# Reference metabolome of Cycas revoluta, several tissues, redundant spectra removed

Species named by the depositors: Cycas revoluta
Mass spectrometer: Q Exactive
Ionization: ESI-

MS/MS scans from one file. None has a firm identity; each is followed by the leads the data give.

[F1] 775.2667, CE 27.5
{"peaks": [[88.988, 1.000, "C2HO4-"], [60.993, 0.209, "CHO3-"], [361.165, 0.039], [89.024, 0.036]]}
Result: Best ion formula, uncertain: C34H47O20-.

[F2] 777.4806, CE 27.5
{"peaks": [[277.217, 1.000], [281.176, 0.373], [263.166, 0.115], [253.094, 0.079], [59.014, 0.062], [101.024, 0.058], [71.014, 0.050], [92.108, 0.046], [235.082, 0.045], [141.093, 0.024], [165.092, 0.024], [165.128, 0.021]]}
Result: Fragments with one fitting formula: 101.024 C4H5O3-, 59.014 C2H3O2-. No formula scored well. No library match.

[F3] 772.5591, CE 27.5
{"peaks": [[712.537, 1.000, "C40H74NO9- (C2H4O2 lost)"], [59.014, 0.762, "C2H3O2-"], [89.024, 0.409, "C3H5O3-"], [71.014, 0.350, "C3H3O2-"], [532.474, 0.257, "C34H62NO3-"], [101.024, 0.209, "C4H5O3-"], [225.223, 0.207, "C15H29O-"], [119.035, 0.175, "C4H7O4-"], [113.025, 0.137, "C5H5O3-"], [550.488, 0.115], [179.056, 0.084, "C6H11O6-"], [85.030, 0.082, "C4H5O2-"], [253.217, 0.062, "C16H29O2-"], [278.249, 0.058, "C18H32NO-"], [296.258, 0.057], [271.228, 0.054, "C16H31O3-"], [72.993, 0.022], [95.014, 0.022]]}
Result: Tentatively the lipid HexCer 34:2;O3 (C40H75NO9, [M+CH3COO]-).

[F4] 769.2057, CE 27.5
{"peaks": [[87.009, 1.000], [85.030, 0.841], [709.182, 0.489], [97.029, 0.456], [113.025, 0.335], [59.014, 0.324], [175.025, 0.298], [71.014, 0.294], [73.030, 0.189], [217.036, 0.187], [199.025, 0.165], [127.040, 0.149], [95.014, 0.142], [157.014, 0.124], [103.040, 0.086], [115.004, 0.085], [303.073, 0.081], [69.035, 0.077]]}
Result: Fragments with one fitting formula: 127.040 C6H7O3-, 115.004 C4H3O4-, 113.025 C5H5O3-, 103.040 C4H7O3-, 97.029 C5H5O2-, 95.014 C5H3O2-, 87.009 C3H3O3-, 85.030 C4H5O2-, 73.030 C3H5O2-, 71.014 C3H3O2-, 69.035 C4H5O-, 59.014 C2H3O2-. Commonly read as 113.025 (hexuronic acid or hexose fragment), though other structures fit. No formula scored well. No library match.

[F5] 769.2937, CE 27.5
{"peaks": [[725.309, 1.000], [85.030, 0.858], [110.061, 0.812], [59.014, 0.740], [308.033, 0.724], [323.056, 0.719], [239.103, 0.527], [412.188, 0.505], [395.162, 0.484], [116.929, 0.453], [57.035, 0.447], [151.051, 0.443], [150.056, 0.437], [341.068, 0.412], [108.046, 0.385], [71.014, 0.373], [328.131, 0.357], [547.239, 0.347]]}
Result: Fragments with one fitting formula: 110.061 C6H8NO-, 108.046 C6H6NO-, 85.030 C4H5O2-, 71.014 C3H3O2-, 59.014 C2H3O2-, 57.035 C3H5O-. No formula scored well. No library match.

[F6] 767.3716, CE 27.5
{"peaks": [[309.207, 1.000, "C18H29O4-"], [291.197, 0.538, "C18H27O3-"], [59.014, 0.389, "C2H3O2-"], [415.146, 0.372, "C15H27O13-"], [397.135, 0.363, "C15H25O12-"], [197.118, 0.238, "C11H17O3-"], [89.024, 0.230, "C3H5O3-"], [71.014, 0.213, "C3H3O2-"], [101.024, 0.184, "C4H5O3-"], [61.988, 0.181], [97.030, 0.107, "C5H5O2-"], [113.024, 0.107, "C5H5O3-"], [209.118, 0.090, "C12H17O3-"], [247.207, 0.077, "C17H27O-"], [707.346, 0.069], [165.129, 0.064, "C11H17O-"], [125.025, 0.063, "C6H5O3-"], [119.035, 0.062, "C4H7O4-"]]}
Result: Best ion formula, uncertain: C35H59O18-.

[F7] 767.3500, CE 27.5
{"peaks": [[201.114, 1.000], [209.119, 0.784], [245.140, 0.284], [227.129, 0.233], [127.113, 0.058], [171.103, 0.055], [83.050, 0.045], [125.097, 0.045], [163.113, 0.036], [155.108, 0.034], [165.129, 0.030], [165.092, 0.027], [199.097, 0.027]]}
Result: Fragments with one fitting formula: 171.103 C9H15O3-, 127.113 C8H15O-. No formula scored well. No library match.

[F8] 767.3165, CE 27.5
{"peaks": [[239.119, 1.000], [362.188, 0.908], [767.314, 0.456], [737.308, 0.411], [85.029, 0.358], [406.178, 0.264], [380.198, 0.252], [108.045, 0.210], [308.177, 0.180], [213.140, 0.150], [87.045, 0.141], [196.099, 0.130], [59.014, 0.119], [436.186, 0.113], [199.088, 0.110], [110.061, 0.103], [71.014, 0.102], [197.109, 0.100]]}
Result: Precursor loses CH2O to 737.308. Fragments with one fitting formula: 110.061 C6H8NO-, 108.045 C6H6NO-, 87.045 C4H7O2-, 85.029 C4H5O2-, 71.014 C3H3O2-, 59.014 C2H3O2-. No formula scored well. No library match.

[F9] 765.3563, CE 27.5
{"peaks": [[307.192, 1.000, "C18H27O4-"], [289.182, 0.958, "C18H25O3-"], [59.014, 0.809, "C2H3O2-"], [397.136, 0.544, "C15H25O12-"], [415.145, 0.458, "C15H27O13-"], [71.014, 0.439, "C3H3O2-"], [89.024, 0.438, "C3H5O3-"], [209.119, 0.343, "C12H17O3-"], [245.192, 0.337, "C17H25O-"], [101.024, 0.298, "C4H5O3-"], [125.097, 0.167, "C8H13O-"], [163.112, 0.167, "C11H15O-"], [191.144, 0.161, "C13H19O-"], [113.025, 0.150, "C5H5O3-"], [125.025, 0.148, "C6H5O3-"], [119.035, 0.138, "C4H7O4-"], [85.030, 0.136, "C4H5O2-"], [83.014, 0.131, "C4H3O2-"]]}
Result: Best ion formula, uncertain: C35H57O18-.

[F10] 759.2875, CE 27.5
{"peaks": [[59.014, 1.000, "C2H3O2-"], [519.203, 0.887, "C30H31O8-"], [507.203, 0.356, "C29H31O8-"], [223.098, 0.322, "C12H15O4-"], [489.193, 0.280, "C29H29O7-"], [180.079, 0.225, "C10H12O3-•"], [474.169, 0.214, "C28H26O7-•"], [477.194, 0.194, "C28H29O7-"], [459.143, 0.130], [208.074, 0.096], [471.149, 0.085], [462.169, 0.081], [501.195, 0.062], [71.014, 0.054, "C3H3O2-"], [61.988, 0.051], [135.045, 0.051, "C8H7O2-"], [195.103, 0.050, "C11H15O3-"], [486.167, 0.024]]}
Result: Likely formula C37H46O14 ([M+HCOO]-, ion C38H47O16-).
Structure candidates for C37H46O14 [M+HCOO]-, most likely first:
- CC(=O)OCC(=O)OC1C2C(OC(=O)c3ccccc3)C(C)CC2(O)C(OC(C)=O)C2(C)C3CC(C)(C)C(=O)C3CC1(OC(C)=O)C2OC(C)=O: 0.20
- CC(=O)OCC(=O)OC1C2C(OC(=O)c3ccccc3)C(C)CC2(O)C(OC(C)=O)C2(C)CC1(OC(C)=O)CC1C(=O)C(C)(C)C(OC(C)=O)C12: 0.04
- other: 0.76

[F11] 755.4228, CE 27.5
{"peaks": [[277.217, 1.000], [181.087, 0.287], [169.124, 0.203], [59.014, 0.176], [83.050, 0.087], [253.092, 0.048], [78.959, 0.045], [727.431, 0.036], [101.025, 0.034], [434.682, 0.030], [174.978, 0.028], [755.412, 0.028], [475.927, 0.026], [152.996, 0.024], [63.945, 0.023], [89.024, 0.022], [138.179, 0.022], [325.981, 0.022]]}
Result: Fragments with one fitting formula: 169.124 C10H17O2-, 83.050 C5H7O-, 59.014 C2H3O2-. No formula scored well. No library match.

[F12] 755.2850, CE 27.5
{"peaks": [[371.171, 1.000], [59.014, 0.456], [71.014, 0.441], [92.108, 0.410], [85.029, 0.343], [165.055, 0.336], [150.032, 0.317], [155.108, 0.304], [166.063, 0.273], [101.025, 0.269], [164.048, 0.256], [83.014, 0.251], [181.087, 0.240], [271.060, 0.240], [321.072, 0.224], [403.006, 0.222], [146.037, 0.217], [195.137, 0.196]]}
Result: Fragments with one fitting formula: 155.108 C9H15O2-, 101.025 C4H5O3-, 85.029 C4H5O2-, 83.014 C4H3O2-, 71.014 C3H3O2-, 59.014 C2H3O2-. No formula scored well. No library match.

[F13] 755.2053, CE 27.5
{"peaks": [[755.205, 1.000, "precursor"], [296.069, 0.891, "C17H12O5-•"], [353.067, 0.333, "C19H13O7-"], [515.120, 0.272, "C25H23O12-"], [295.062, 0.239, "C17H11O5-"], [383.078, 0.208, "C20H15O8-"], [323.057, 0.205, "C18H11O6-"], [119.050, 0.173, "C8H7O-"], [545.132, 0.145, "C26H25O13-"], [163.040, 0.125, "C9H7O3-"], [297.078, 0.107, "C17H13O5-"], [282.054, 0.082], [283.063, 0.075], [365.067, 0.071, "C20H13O7-"], [311.056, 0.068, "C17H11O6-"], [328.060, 0.064], [307.061, 0.062, "C18H11O5-"], [117.035, 0.057, "C8H5O-"]]}
Result: [M-H]- of C33H40O20; a weak lead is O=c1cc(-c2ccc(O)cc2)oc2c(C3OC(CO)C(O)C(O)C3O)c(O)c(C3OC(COC4OC(CO)C(O)C(O)C4O)C(O)C(O)C3O)c(O)c12 or something close to it.

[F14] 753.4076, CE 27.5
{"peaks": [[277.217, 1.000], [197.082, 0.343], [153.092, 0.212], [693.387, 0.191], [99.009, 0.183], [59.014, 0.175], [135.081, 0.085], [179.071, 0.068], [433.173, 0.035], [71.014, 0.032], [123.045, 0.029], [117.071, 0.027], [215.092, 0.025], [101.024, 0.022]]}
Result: Precursor loses C2H4O2 to 693.387. Candidate ion formulas, none certain: C39H61O14- 0.78. Assuming C39H61O14-: peaks explained: 693.387 C37H57O12-, 277.217 C18H29O2-, 197.082 C10H13O4-, 179.071 C10H11O3-, 153.092 C9H13O2-, 135.081 C9H11O-, 99.009 C4H3O3-, 59.014 C2H3O2-. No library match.

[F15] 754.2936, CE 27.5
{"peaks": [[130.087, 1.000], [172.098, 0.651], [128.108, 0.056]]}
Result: Candidate ion formulas, none certain: C35H48NO17- 0.84. Assuming C35H48NO17-: fragments: 172.098 C8H14NO3-, 130.087 C6H12NO2-, 128.108 C7H14NO-. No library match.

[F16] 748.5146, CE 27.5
{"peaks": [[712.537, 1.000, "C40H74NO9- (HCl lost)"], [59.014, 0.431, "C2H3O2-"], [89.024, 0.318, "C3H5O3-"], [748.520, 0.268, "precursor"], [532.475, 0.217, "C34H62NO3-"], [71.014, 0.180, "C3H3O2-"], [101.025, 0.158, "C4H5O3-"], [225.223, 0.079, "C15H29O-"], [550.483, 0.072, "C34H64NO4- (C6H11ClO5 lost)"], [113.025, 0.065, "C5H5O3-"], [713.531, 0.050], [119.035, 0.049, "C4H7O4-"], [428.500, 0.040], [594.410, 0.040], [704.760, 0.039], [179.056, 0.038], [85.030, 0.034]]}
Result: Tentatively the lipid HexCer 34:2;O3 (C40H75NO9, [M+Cl]-).

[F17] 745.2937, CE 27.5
{"peaks": [[523.219, 1.000, "C26H35O11-"], [181.087, 0.553, "C10H13O3-"], [343.140, 0.468, "C16H23O8-"], [166.064, 0.348, "C9H10O3-•"], [101.024, 0.268, "C4H5O3-"], [61.988, 0.265], [59.014, 0.238, "C2H3O2-"], [71.014, 0.205, "C3H3O2-"], [85.030, 0.116, "C4H5O2-"], [73.029, 0.100, "C3H5O2-"], [113.024, 0.090, "C5H5O3-"], [89.024, 0.086, "C3H5O3-"], [83.014, 0.056, "C4H3O2-"], [55.019, 0.042, "C3H3O-"], [167.071, 0.040, "C9H11O3-"], [99.009, 0.038], [161.045, 0.029], [179.072, 0.028]]}
Result: Best ion formula, uncertain: C34H49O18-.

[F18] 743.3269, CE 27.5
{"peaks": [[309.207, 1.000, "C18H29O4-"], [707.351, 0.776, "C33H55O16- (HCl lost)"], [291.197, 0.314, "C18H27O3-"], [743.324, 0.298, "precursor"], [59.014, 0.267, "C2H3O2-"], [415.145, 0.208, "C15H27O13-"], [397.134, 0.185, "C15H25O12-"], [89.024, 0.160, "C3H5O3-"], [101.025, 0.081, "C4H5O3-"], [92.102, 0.058], [71.014, 0.054, "C3H3O2-"], [119.051, 0.053, "C8H7O-"], [271.061, 0.049, "C15H11O5-"], [87.008, 0.040, "C3H3O3-"], [508.443, 0.040], [57.034, 0.035]]}
Result: Best ion formula, uncertain: C33H56ClO16-.

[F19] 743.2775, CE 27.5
{"peaks": [[71.014, 1.000, "C3H3O2-"], [329.140, 0.944, "C19H21O5-"], [59.014, 0.851, "C2H3O2-"], [323.098, 0.791, "C12H19O10-"], [101.024, 0.646, "C4H5O3-"], [314.116, 0.622, "C18H18O5-•"], [311.093, 0.609, "C18H15O5-"], [269.082, 0.586, "C16H13O4-"], [85.030, 0.518, "C4H5O2-"], [113.024, 0.517, "C5H5O3-"], [89.024, 0.488, "C3H5O3-"], [161.046, 0.459, "C6H9O5-"], [326.116, 0.435, "C19H18O5-•"], [341.140, 0.388, "C20H21O5-"], [299.093, 0.366, "C17H15O5-"], [221.067, 0.336, "C8H13O7-"], [245.067, 0.335, "C10H13O7-"], [263.077, 0.323, "C10H15O8-"]]}
Result: Likely formula C32H44O16 ([M+CH3COO]-, ion C34H47O18-). Class: 2-arylbenzofuran flavonoids.
Structure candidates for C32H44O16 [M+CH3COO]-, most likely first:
- COc1cc(C2Oc3c(OC)cc(CCCO)cc3C2CO)ccc1OC1OC(COC2OC(CO)C(O)C(O)C2O)C(O)C(O)C1O (in silico): 0.10
- other: 0.90

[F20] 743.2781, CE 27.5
{"peaks": [[59.014, 1.000, "C2H3O2-"], [323.098, 0.681, "C12H19O10-"], [71.014, 0.671, "C3H3O2-"], [89.024, 0.645, "C3H5O3-"], [329.140, 0.449, "C19H21O5-"], [269.082, 0.398, "C16H13O4-"], [101.024, 0.373, "C4H5O3-"], [314.116, 0.321, "C18H18O5-•"], [311.094, 0.295, "C18H15O5-"], [119.035, 0.276, "C4H7O4-"], [125.024, 0.272, "C6H5O3-"], [113.025, 0.264, "C5H5O3-"], [326.116, 0.248, "C19H18O5-•"], [299.093, 0.223, "C17H15O5-"], [179.056, 0.203, "C6H11O6-"], [221.067, 0.200, "C8H13O7-"], [341.139, 0.190, "C20H21O5-"], [85.030, 0.170, "C4H5O2-"]]}
Result: Likely formula C32H44O16 ([M+CH3COO]-, ion C34H47O18-). Class: 2-arylbenzofuran flavonoids.
Structure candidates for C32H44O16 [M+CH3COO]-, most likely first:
- COc1cc(C2Oc3c(OC)cc(CCCO)cc3C2CO)ccc1OC1OC(COC2OC(CO)C(O)C(O)C2O)C(O)C(O)C1O (in silico): 0.10
- other: 0.90

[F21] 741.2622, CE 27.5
{"peaks": [[59.014, 1.000, "C2H3O2-"], [89.024, 0.838, "C3H5O3-"], [71.014, 0.571, "C3H3O2-"], [179.056, 0.479, "C6H11O6-"], [339.124, 0.312, "C20H19O5-"], [101.024, 0.294, "C4H5O3-"], [119.035, 0.290, "C4H7O4-"], [309.113, 0.279, "C19H17O4-"], [501.177, 0.238, "C26H29O10-"], [203.072, 0.232, "C12H11O3-"], [113.025, 0.222, "C5H5O3-"], [519.188, 0.158, "C26H31O11-"], [123.045, 0.152, "C7H7O2-"], [108.022, 0.119, "C6H4O2-•"], [279.066, 0.116, "C17H11O4-"], [85.029, 0.090, "C4H5O2-"], [294.090, 0.085], [161.046, 0.079, "C6H9O5-"]]}
Result: Likely formula C32H42O16 ([M+CH3COO]-, ion C34H45O18-).

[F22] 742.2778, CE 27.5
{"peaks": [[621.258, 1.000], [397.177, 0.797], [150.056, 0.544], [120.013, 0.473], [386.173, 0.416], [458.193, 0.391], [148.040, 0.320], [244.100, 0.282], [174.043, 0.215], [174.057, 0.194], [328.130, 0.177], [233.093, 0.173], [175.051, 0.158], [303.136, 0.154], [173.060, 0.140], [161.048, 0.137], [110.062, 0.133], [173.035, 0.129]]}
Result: Fragments with one fitting formula: 110.062 C6H8NO-. No formula scored well. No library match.

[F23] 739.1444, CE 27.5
{"peaks": [[541.115, 1.000, "C30H21O10- (C6H11ClO5 lost)"], [363.088, 0.441, "C21H15O6-"], [177.019, 0.439, "C9H5O4-"], [345.077, 0.340, "C21H13O5-"], [61.988, 0.087], [59.014, 0.069, "C2H3O2-"], [150.032, 0.069], [119.050, 0.063, "C8H7O-"], [209.119, 0.061, "C12H17O3-"], [117.035, 0.059, "C8H5O-"], [293.046, 0.033], [125.025, 0.029], [151.003, 0.027], [85.030, 0.024], [101.025, 0.023], [269.045, 0.020]]}
Result: Best ion formula, uncertain: C36H32ClO15-.
Structure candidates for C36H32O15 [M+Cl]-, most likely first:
- Diinsinin, O=C1CC(c2ccc(O)cc2)Oc2c1c(O)cc1c2C2CC(c3ccc(O)c(O)c3)(Oc3cc(OC4OC(CO)C(O)C(O)C4O)cc(O)c32)O1: 0.38
- other: 0.62

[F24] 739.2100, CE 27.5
{"peaks": [[335.057, 1.000, "C19H11O6-"], [575.141, 0.366, "C27H27O14- (C6H12O5 lost)"], [739.210, 0.325, "precursor"], [117.035, 0.224, "C8H5O-"], [269.046, 0.188, "C15H9O5-"], [307.061, 0.181, "C18H11O5-"], [293.046, 0.154, "C17H9O5-"], [281.046, 0.126, "C16H9O5-"], [59.014, 0.123, "C2H3O2-"], [291.067, 0.123, "C18H11O4-"], [323.056, 0.103, "C18H11O6-"], [306.054, 0.102, "C18H10O5-•"], [161.024, 0.071, "C9H5O3-"], [277.050, 0.069, "C17H9O4-"], [305.046, 0.062], [278.058, 0.060], [395.078, 0.052, "C21H15O8-"], [171.045, 0.049, "C11H7O2-"]]}
Result: [M-H]- of C33H40O19; probably CC1OC(OC2C(c3c(O)cc(OC4OC(CO)C(O)C(O)C4O)c4c(=O)cc(-c5ccc(O)cc5)oc34)OC(CO)C(O)C2O)C(O)C(O)C1O or a near isomer. Class: Flavonoids.
Structure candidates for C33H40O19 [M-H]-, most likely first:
- CC1OC(OC2C(c3c(O)cc(OC4OC(CO)C(O)C(O)C4O)c4c(=O)cc(-c5ccc(O)cc5)oc34)OC(CO)C(O)C2O)C(O)C(O)C1O: 0.27
- other: 0.73

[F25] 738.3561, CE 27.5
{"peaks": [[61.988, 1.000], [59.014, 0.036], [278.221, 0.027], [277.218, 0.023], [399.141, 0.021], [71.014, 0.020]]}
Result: No formula scored well. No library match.
